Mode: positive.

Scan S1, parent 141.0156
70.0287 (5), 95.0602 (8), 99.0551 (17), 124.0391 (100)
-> Best ion formula, uncertain: C4H6NaO4+. Another ion of the same compound would help confirm this. Much of the strong signal is not assigned to this ion. Eluted at 4.0 min.

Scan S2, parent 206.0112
55.0181 (7, C3H3O+ (loss of C3H5NO4S)), 105.9782 (13), 116.0527 (10), 117.9954 (19, C3H4NO2S+ (loss of C3H4O3)), 142.0320 (19), 144.0112 (21, C5H6NO2S+ (loss of CH2O3)), 160.0058 (9, C5H6NO3S+ (loss of CH2O2)), 160.0413 (11), 162.0547 (22), 178.0497 (9), 188.0009 (100, C6H6NO4S+ (loss of H2O)), 188.0739 (7), 189.0089 (11, C6H7NO4S+•), 206.0114 (75, C6H8NO5S+ (precursor))
-> Likely formula C6H7NO5S ([M+H]+, ion C6H8NO5S+). Eluted at 4.1 min.
Structure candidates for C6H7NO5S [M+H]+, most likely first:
  O=C(O)C1=NC(C(=O)O)CS(=O)C1 (in silico), p=20%
  none of these, p=80%

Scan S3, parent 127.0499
53.0389 (12, C4H5+ (loss of CH2N2O2)), 55.0181 (14, C3H3O+ (loss of C2H4N2O)), 56.0498 (15, C3H6N+ (loss of C2HNO2)), 57.9350 (11), 71.0491 (18, C4H7O+ (loss of CN2O)), 81.0333 (21), 82.0286 (15, C4H4NO+ (loss of CH3NO)), 84.0444 (23, C4H6NO+ (loss of HNCO)), 99.0440 (19), 109.0284 (29), 109.0761 (12), 110.0237 (24, C5H4NO2+ (loss of NH3)), 110.0347 (33), 127.0498 (100, C5H7N2O2+ (precursor))
-> Likely formula C5H6N2O2 ([M+H]+, ion C5H7N2O2+). Eluted at 4.1 min.
Structure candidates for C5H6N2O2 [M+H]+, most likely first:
  6-methyl-1H-pyrimidine-2,4-dione, Cc1cc(=O)[nH]c(=O)[nH]1, p=25%
  Thymine, Cc1cnc(O)nc1O, p=10%
  none of these, p=65%

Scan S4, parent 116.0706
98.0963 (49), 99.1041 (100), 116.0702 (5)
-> Best ion formula, uncertain: C5H10NO2+. This scan alone may not settle the call. Eluted at 4.1 min.

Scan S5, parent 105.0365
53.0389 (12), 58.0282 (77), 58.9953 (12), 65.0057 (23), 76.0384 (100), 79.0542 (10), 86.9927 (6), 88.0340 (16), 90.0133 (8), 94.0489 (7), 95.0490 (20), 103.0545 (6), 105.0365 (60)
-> Ion formula C4H9OS+; adduct and structure open. This scan alone may not settle the call. Eluted at 4.1 min.

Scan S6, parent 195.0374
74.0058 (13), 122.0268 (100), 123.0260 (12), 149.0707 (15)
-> Ion formula C6H8N2NaO4+; adduct and structure open. Another ion of the same compound would help confirm this. Much of the strong signal is not assigned to this ion. Eluted at 4.1 min.

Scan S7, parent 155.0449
84.0443 (100, C4H6NO+ (loss of C2HNO2)), 111.0552 (14, C5H7N2O+ (loss of CO2)), 127.0500 (7, C5H7N2O2+ (loss of CO)), 128.9506 (5), 137.0708 (5), 155.0427 (9)
-> Best ion formula, uncertain: C6H7N2O3+. Eluted at 4.1 min.
Structure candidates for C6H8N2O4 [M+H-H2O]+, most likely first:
  hydantoin-5-propionic acid, O=C(O)CCC1NC(=O)NC1=O, p=30%
  none of these, p=70%

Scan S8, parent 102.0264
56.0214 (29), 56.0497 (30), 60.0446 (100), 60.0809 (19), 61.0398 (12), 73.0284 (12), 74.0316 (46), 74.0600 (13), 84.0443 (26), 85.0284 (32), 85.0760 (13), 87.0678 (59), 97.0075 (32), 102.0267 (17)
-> Ion formula C4H5O3+; adduct and structure open. What was isolated is the M+1 isotope of that ion. Eluted at 4.1 min.

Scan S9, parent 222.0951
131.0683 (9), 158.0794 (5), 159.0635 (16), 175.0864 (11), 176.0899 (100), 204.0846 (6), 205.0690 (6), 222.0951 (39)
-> Ion formula C11H13N2O3+; adduct and structure open. What was isolated is the M+1 isotope of that ion. Eluted at 4.1 min.

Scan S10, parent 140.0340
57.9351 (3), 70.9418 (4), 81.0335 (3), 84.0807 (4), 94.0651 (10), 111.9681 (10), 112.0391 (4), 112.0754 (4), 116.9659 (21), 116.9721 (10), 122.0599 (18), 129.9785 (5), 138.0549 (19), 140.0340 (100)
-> Likely formula C6H5NO3 ([M+H]+, ion C6H6NO3+). Eluted at 4.2 min.

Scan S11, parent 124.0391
55.0181 (8, C3H3O+ (loss of C3H3NO)), 64.9273 (5), 68.0496 (3, C4H6N+ (loss of C2O2)), 70.0287 (7, C3H4NO+ (loss of C3H2O)), 80.0494 (5, C5H6N+ (loss of CO2)), 83.0602 (5), 96.0444 (21, C5H6NO+ (loss of CO)), 96.0504 (3), 96.0806 (3), 112.0395 (3), 116.1561 (2), 124.0392 (100, C6H6NO2+ (precursor))
-> Likely formula C6H5NO2 ([M+H]+, ion C6H6NO2+). Eluted at 4.2 min.

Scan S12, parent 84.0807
55.1878 (5), 56.0497 (100, C3H6N+ (loss of C2H4)), 64.4959 (6), 69.4388 (5), 84.0806 (33, C5H10N+ (precursor))
-> Likely formula C5H9N ([M+H]+, ion C5H10N+). This scan alone may not settle the call. Eluted at 4.2 min.

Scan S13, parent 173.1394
72.0444 (3, C3H6NO+ (loss of C4H11N3)), 72.0810 (4, C4H10N+ (loss of C3H7N3O)), 84.0443 (35, C4H6NO+ (loss of C3H11N3)), 113.1073 (25, C6H13N2+ (loss of CH4N2O)), 114.0912 (65, C6H12NO+ (loss of CH5N3)), 115.0865 (10, C5H11N2O+ (loss of C2H6N2)), 131.1176 (8, C6H15N2O+ (loss of CH2N2)), 155.0452 (9), 156.1130 (51, C7H14N3O+ (loss of NH3)), 173.1396 (100, C7H17N4O+ (precursor))
-> Tentatively Acetylagmatine, CC(=O)NCCCCNC(=N)N or a related isomer (C7H16N4O, [M+H]+). Class: Carboxylic acids and derivatives. Eluted at 4.2 min.
Structure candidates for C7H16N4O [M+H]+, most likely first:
  Acetylagmatine, CC(=O)NCCCCNC(=N)N, p=44%
  none of these, p=56%

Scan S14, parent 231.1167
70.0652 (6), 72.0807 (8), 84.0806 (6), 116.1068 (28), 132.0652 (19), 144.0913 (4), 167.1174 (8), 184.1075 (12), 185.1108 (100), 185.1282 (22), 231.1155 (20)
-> Ion formula C9H16N3O4+; adduct and structure open. What was isolated is the M+1 isotope of that ion. Eluted at 4.2 min.

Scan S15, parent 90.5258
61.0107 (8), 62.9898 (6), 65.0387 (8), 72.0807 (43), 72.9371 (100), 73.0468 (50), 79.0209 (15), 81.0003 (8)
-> No confident match or formula. Eluted at 4.2 min.

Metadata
Species: Homo sapiens
Method: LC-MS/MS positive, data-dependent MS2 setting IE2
Material: urine
Treatment: smokers
Data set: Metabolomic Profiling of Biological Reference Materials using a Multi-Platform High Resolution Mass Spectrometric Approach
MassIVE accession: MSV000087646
